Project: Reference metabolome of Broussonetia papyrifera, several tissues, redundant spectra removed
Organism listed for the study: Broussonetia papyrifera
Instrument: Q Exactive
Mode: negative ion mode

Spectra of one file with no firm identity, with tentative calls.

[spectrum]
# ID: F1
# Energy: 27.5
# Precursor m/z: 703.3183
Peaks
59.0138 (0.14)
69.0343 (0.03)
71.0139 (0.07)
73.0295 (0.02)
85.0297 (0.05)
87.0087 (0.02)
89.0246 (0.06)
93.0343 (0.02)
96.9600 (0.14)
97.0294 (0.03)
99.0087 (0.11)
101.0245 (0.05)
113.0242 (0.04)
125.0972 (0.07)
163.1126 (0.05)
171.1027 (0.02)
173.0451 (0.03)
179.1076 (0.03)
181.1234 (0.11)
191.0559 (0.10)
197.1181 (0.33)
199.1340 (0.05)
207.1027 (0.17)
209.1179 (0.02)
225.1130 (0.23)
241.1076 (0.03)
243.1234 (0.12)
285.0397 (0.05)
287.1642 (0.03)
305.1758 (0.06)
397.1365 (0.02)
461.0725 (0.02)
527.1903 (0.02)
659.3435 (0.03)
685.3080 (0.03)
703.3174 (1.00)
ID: Likely formula C33H52O16 ([M-H]-, ion C33H51O16-).
Peaks: m/z 703.3174 precursor | m/z 685.3080 C33H49O15- loss of H2O | m/z 397.1365 C15H25O12- | m/z 305.1758 C18H25O4- | m/z 225.1130 C12H17O4- | m/z 207.1027 C12H15O3- | m/z 199.1340 C11H19O3- | m/z 197.1181 C11H17O3- | m/z 191.0559 C7H11O6- | m/z 181.1234 C11H17O2- | m/z 179.1076 C11H15O2- | m/z 171.1027 C9H15O3- | m/z 163.1126 C11H15O- | m/z 125.0972 C8H13O- | m/z 113.0242 C5H5O3- | m/z 101.0245 C4H5O3- | m/z 99.0087 C4H3O3- | m/z 97.0294 C5H5O2- | m/z 93.0343 C6H5O- | m/z 89.0246 C3H5O3- | m/z 87.0087 C3H3O3- | m/z 85.0297 C4H5O2- | m/z 73.0295 C3H5O2- | m/z 71.0139 C3H3O2- | m/z 69.0343 C4H5O- | m/z 59.0138 C2H3O2-

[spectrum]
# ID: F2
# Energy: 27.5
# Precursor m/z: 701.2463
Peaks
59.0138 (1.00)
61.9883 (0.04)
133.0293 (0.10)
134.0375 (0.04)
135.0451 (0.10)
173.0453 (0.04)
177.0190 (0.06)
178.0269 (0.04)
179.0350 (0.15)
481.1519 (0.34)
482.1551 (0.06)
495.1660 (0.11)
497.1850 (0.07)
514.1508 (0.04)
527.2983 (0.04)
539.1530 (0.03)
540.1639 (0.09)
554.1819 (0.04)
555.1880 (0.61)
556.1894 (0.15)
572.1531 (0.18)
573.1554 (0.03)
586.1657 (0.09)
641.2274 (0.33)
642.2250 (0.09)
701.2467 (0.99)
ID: Mass differences fit C2H4O2 to 641.2274. Candidate ion formulas, none certain: C33H38FN4O12-, score 0.86. Top candidate: [M-H]- of C33H39FN4O12. If C33H38FN4O12-: peaks explained: 641.2274 C31H34FN4O10-, 586.1657 C31H25FN3O8-, 572.1531 C26H26N3O12-, 555.1880 C29H31O11-, 179.0350 C9H7O4-, 177.0190 C9H5O4-, 135.0451 C8H7O2-, 134.0375 C3H5FN3O2-, 133.0293 C8H5O2-, 59.0138 C2H3O2-. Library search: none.

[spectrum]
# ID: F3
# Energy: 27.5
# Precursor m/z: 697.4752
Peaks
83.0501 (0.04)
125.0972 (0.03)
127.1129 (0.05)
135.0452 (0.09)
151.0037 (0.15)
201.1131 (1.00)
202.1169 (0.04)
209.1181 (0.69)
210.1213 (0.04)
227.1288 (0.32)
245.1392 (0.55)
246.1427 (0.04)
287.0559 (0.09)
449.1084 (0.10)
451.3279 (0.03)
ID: Candidate ion formulas, none certain: C36H65N4O9-, score 0.21. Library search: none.

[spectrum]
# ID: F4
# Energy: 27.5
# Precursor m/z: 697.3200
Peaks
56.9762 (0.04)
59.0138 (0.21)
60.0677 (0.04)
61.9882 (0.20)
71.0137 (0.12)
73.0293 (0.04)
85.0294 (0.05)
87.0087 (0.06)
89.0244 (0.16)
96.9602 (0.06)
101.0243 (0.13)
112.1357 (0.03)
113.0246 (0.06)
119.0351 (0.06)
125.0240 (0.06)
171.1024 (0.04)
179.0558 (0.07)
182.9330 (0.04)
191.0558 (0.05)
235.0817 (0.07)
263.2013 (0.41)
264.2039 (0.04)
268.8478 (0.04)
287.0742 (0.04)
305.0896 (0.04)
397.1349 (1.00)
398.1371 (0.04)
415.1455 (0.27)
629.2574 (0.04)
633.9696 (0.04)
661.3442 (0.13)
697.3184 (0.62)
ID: Mass differences fit HCl to 661.3442. Fragments with one fitting formula: 119.0351 C4H7O4-, 113.0246 C5H5O3-, 101.0243 C4H5O3-, 89.0244 C3H5O3-, 87.0087 C3H3O3-, 71.0137 C3H3O2-, 59.0138 C2H3O2-. No formula scored well. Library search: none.

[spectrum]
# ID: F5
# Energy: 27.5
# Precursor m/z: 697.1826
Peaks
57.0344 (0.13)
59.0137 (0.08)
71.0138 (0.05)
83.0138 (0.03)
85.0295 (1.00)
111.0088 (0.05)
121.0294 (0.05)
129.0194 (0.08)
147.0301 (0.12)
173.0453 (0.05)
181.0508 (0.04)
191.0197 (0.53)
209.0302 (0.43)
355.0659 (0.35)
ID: Fragments with one fitting formula: 147.0301 C5H7O5-, 121.0294 C7H5O2-, 85.0295 C4H5O2-, 59.0137 C2H3O2-, 57.0344 C3H5O-. No formula scored well. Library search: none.

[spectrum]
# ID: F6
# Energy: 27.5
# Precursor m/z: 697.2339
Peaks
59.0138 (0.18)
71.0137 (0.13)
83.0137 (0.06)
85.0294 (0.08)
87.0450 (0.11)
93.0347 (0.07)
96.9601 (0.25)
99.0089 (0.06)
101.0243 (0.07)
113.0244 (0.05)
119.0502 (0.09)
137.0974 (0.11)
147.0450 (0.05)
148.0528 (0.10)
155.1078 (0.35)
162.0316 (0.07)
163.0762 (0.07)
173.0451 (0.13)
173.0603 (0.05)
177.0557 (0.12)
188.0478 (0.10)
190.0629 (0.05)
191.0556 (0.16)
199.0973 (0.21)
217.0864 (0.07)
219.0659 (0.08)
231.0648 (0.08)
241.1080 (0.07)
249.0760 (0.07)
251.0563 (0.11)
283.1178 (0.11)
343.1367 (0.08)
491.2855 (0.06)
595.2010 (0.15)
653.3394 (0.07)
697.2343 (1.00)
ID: Fragments with one fitting formula: 155.1078 C9H15O2-, 137.0974 C9H13O-, 119.0502 C8H7O-, 113.0244 C5H5O3-, 101.0243 C4H5O3-, 99.0089 C4H3O3-, 93.0347 C6H5O-, 87.0450 C4H7O2-, 85.0294 C4H5O2-, 83.0137 C4H3O2-, 71.0137 C3H3O2-, 59.0138 C2H3O2-. No formula scored well. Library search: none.

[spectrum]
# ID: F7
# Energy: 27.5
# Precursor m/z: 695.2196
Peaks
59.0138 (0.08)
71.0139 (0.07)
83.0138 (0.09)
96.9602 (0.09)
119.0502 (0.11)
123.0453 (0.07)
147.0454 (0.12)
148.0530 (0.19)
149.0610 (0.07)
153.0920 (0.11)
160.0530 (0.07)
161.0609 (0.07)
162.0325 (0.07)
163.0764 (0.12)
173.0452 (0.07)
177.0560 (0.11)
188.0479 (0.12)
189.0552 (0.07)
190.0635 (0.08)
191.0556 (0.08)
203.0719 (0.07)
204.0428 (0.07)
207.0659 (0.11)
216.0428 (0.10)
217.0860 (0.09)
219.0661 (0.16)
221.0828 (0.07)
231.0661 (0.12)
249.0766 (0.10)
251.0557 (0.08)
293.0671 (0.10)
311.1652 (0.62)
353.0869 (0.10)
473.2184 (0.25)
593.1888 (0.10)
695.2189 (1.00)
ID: Ion formula probably C32H39O17-.
Peaks: m/z 695.2189 precursor | m/z 593.1888 C28H33O14- loss of C4H6O3 | m/z 473.2184 C26H33O8- | m/z 293.0671 C14H13O7- | m/z 231.0661 C13H11O4- | m/z 221.0828 C12H13O4- | m/z 219.0661 C12H11O4- | m/z 216.0428 C12H8O4-• | m/z 207.0659 C11H11O4- | m/z 204.0428 C11H8O4-• | m/z 203.0719 C12H11O3- | m/z 190.0635 C11H10O3-• | m/z 188.0479 C11H8O3-• | m/z 177.0560 C10H9O3- | m/z 173.0452 C7H9O5- | m/z 163.0764 C10H11O2- | m/z 162.0325 C9H6O3-• | m/z 161.0609 C10H9O2- | m/z 160.0530 C10H8O2-• | m/z 153.0920 C9H13O2- | m/z 149.0610 C9H9O2- | m/z 148.0530 C9H8O2-• | m/z 147.0454 C9H7O2- | m/z 123.0453 C7H7O2- | m/z 119.0502 C8H7O- | m/z 83.0138 C4H3O2- | m/z 71.0139 C3H3O2- | m/z 59.0138 C2H3O2-

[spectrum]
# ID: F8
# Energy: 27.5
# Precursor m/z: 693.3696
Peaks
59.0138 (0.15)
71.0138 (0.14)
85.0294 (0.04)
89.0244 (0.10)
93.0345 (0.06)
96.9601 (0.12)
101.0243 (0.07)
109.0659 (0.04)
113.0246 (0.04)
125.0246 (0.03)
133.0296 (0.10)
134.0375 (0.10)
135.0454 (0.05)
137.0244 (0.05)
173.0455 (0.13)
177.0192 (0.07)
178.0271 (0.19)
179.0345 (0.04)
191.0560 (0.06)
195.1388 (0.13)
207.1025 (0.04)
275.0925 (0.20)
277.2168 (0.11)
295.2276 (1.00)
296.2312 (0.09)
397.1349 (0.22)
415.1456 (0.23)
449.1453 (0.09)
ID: Ion formula probably C33H57O15-.
